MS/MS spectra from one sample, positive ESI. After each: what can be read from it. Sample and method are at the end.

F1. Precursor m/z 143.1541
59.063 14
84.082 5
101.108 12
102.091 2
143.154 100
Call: Likely formula C8H18N2 ([M+H]+, ion C8H19N2+). Retention 17.8 min.

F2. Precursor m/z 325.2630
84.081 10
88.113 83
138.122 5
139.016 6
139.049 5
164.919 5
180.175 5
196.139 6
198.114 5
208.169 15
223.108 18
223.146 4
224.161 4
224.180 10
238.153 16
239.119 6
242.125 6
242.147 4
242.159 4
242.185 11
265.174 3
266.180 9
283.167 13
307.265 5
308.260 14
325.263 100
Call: Low-mass fragments fit 88.113 C5H14N+, 84.081 C5H10N+. Retention 17.8 min.

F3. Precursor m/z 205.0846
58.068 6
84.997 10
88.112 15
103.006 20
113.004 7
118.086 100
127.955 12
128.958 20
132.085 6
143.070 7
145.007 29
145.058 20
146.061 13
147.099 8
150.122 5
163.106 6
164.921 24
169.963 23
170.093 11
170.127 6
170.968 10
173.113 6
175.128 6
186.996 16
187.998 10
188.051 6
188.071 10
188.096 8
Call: Low-mass fragments fit 88.112 C5H14N+. Retention 17.9 min.

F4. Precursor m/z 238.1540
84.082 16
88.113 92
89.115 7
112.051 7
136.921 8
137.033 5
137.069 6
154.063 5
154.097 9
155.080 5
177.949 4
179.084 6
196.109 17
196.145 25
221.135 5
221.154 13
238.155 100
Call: Ion formula probably C12H20N3O2+. This ion alone may not settle the call. Retention 17.9 min.

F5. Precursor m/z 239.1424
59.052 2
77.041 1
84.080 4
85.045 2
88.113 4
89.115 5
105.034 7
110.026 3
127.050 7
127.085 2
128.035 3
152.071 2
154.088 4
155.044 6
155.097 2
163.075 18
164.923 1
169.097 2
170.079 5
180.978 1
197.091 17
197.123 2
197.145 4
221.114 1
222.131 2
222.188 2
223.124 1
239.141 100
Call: No annotation. Retention 17.9 min.

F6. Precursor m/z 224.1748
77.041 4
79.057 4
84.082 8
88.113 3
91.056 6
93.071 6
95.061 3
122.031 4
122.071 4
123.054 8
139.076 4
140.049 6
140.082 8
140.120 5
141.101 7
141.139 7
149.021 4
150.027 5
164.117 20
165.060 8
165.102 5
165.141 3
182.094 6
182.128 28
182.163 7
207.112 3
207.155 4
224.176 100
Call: Neutral losses: C2H2O to 182.163, C3H6 to 182.128, C3H9N to 165.102. Low-mass fragments fit 164.117 C9H14N3+, 141.139 C8H17N2+, 140.082 C6H10N3O+, 122.071 C6H8N3+, 95.061 C5H7N2+, 88.113 C5H14N+. Retention 18.0 min.

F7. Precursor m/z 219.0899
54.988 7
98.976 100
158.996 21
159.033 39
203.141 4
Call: Reads as metal adduct ion. (p = 0.71). Retention 18.1 min.

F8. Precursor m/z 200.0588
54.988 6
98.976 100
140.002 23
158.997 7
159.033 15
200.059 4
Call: Likely calcium adduct ion: CaC7H14NO3+. (p = 0.58). Retention 18.1 min.

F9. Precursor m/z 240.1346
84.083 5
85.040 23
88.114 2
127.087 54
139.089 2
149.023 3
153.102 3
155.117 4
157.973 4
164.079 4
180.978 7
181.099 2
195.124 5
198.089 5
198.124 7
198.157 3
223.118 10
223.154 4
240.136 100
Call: Neutral losses: C2H2O to 198.124. Low-mass fragments fit 127.087 C6H11N2O+, 85.040 C3H5N2O+. Retention 18.2 min.

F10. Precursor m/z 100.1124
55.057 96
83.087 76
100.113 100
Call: The ion is C6H14N+. Retention 18.2 min.

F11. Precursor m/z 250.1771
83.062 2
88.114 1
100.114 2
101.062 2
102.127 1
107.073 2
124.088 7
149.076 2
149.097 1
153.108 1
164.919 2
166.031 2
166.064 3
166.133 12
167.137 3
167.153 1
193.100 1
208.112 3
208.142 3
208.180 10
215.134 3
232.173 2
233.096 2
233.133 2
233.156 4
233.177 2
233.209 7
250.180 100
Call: No annotation. Retention 18.2 min.

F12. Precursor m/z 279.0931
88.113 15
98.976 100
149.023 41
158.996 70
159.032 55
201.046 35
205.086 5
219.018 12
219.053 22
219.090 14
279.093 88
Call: The ion is C18H16OP+. Some main peaks are unassigned, so the spectrum may be mixed. Retention 18.2 min.

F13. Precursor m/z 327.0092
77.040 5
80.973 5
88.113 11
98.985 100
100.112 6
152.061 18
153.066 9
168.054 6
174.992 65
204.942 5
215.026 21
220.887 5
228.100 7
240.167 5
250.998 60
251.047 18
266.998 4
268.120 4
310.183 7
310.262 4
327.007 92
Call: Ion formula probably C9H19Cl3O4P+. A better scan would help confirm this. Retention 18.3 min.

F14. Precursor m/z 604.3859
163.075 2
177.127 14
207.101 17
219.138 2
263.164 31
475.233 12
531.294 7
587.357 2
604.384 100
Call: Tentatively Cc1cc(CCC(=O)OCCOCCOCCOC(=O)CCc2cc(C)c(O)c(C(C)(C)C)c2)cc(C(C)(C)C)c1O (C34H50O8, [M+NH4]+). (p = 0.68). Retention 18.9 min.
Candidates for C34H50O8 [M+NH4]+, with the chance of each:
  Cc1cc(CCC(=O)OCCOCCOCCOC(=O)CCc2cc(C)c(O)c(C(C)(C)C)c2)cc(C(C)(C)C)c1O, p=68%
  Cc1cc(O)c(C(C)(C)C)cc1CCC(=O)OCCOCCOCCOC(=O)CCc1cc(C(C)(C)C)c(O)cc1C, p=5%
  something else, p=27%
Peak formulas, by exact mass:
  163.075 C10H11O2+
  177.127 C12H17O+
  207.101 C12H15O3+
  219.138 C14H19O2+
  263.164 C16H23O3+
  475.233 C26H35O8+
  531.294 C30H43O8+
  587.357 C34H51O8+
  604.384 C34H54NO8+ precursor

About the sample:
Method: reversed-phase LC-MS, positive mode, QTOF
Run type: pooled QC
Study: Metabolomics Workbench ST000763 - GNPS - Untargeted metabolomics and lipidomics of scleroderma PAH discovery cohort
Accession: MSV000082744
